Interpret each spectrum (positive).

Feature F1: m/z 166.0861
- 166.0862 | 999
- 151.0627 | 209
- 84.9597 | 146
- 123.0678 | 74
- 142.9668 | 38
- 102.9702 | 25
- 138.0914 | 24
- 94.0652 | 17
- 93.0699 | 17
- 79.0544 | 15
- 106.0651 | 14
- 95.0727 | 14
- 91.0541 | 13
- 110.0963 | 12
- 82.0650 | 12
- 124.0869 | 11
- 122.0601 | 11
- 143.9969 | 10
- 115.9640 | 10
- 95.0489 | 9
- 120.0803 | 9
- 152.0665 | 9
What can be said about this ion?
Ion C9H12NO2+, likely [M+H]+ of C9H11NO2; structure open. Confidence 0.77. tR 237 s.
Fragment ions: 166.0862 = precursor; 151.0627 = C8H9NO2+•; 138.0914 = C8H12NO+ loss of CO; 123.0678 = C7H9NO+•; 122.0601 = C7H8NO+ loss of C2H4O; 120.0803 = C8H10N+ loss of CH2O2; 110.0963 = C7H12N+ loss of C2O2; 106.0651 = C7H8N+ loss of C2H4O2; 95.0489 = C6H7O+ loss of C3H5NO; 94.0652 = C6H8N+ loss of C3H4O2; 93.0699 = C7H9+ loss of C2H3NO2; 91.0541 = C7H7+ loss of C2H5NO2; 82.0650 = C5H8N+ loss of C4H4O2; 79.0544 = C6H7+ loss of C3H5NO2

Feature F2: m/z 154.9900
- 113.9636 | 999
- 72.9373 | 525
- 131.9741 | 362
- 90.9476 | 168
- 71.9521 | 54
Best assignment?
Likely inorganic or metal-containing ion. Confidence 0.80. tR 237 s.

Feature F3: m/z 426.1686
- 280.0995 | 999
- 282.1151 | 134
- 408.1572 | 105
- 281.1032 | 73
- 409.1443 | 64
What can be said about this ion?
Ion formula probably C19H28N3O6S+. Confidence 0.58. tR 239 s.
Possible structures for C19H27N3O6S [M+H]+ (probability): NC(CCC(=O)NC(CSCCCc1ccccc1)C(=O)NCC(=O)O)C(=O)O (18%); something else (82%)
Fragment ions: 408.1572 = C19H26N3O5S+ loss of H2O; 282.1151 = C14H20NO3S+ loss of C5H8N2O3; 280.0995 = C14H18NO3S+ loss of C5H10N2O3

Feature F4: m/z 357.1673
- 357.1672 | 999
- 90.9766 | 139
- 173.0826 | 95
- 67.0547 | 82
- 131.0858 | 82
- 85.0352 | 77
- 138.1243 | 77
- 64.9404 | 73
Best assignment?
Ion formula probably C19H26NaO5+. A better scan would help confirm this. tR 240 s.

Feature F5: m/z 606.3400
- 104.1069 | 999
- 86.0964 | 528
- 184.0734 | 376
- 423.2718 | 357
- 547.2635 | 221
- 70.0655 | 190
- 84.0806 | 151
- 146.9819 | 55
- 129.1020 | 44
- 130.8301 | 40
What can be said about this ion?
By mass alone: 104.1069 C5H14NO+, 86.0964 C5H12N+, 84.0806 C5H10N+, 70.0655 C4H8N+. Commonly read as 104.1069 (choline), 84.0806 (lysine or pipecolate immonium), 70.0655 (proline immonium), though other structures fit. tR 241 s.

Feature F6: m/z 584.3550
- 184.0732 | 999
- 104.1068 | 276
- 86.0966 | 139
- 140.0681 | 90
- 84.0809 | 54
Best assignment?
Candidate ion formulas, none certain: C32H51NNaO7+ 0.46. By mass alone: 104.1068 C5H14NO+, 86.0966 C5H12N+, 84.0809 C5H10N+. Commonly read as 104.1068 (choline), though other structures fit. tR 242 s.

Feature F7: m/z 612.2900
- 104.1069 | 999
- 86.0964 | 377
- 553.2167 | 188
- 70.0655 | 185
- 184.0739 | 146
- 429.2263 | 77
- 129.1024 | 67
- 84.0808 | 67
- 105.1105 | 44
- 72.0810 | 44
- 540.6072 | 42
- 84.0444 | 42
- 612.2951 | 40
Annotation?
Ion formula probably C28H48NNaO10P+. Confidence 0.66. tR 242 s.
Fragment ions: 612.2951 = precursor; 553.2167 = C25H39NaO10P+ loss of C3H9N; 104.1069 = C5H14NO+; 86.0964 = C5H12N+; 84.0808 = C5H10N+; 84.0444 = C4H6NO+; 72.0810 = C4H10N+; 70.0655 = C4H8N+

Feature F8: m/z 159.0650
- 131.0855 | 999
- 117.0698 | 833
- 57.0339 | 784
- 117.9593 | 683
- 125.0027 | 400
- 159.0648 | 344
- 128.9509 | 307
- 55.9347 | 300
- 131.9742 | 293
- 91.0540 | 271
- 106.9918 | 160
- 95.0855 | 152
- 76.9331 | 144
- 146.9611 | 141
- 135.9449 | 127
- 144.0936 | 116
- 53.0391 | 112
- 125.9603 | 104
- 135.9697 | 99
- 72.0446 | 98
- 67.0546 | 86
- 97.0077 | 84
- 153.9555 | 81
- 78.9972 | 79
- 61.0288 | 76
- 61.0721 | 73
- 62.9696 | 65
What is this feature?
Ion formula probably C7H11O4+. A better scan would help confirm this. tR 247 s.

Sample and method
Source: Mus musculus
Instrument: Q Exactive
Preparation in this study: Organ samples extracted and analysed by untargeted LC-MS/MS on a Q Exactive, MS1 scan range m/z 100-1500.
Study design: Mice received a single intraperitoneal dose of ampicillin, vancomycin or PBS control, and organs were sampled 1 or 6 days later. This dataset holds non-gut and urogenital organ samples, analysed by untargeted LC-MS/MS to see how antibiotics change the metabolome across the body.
Sample metadata: sex: female; material: blood
Title: ABX 3D Mouse Plates 22-28
Keywords: 3DMouse
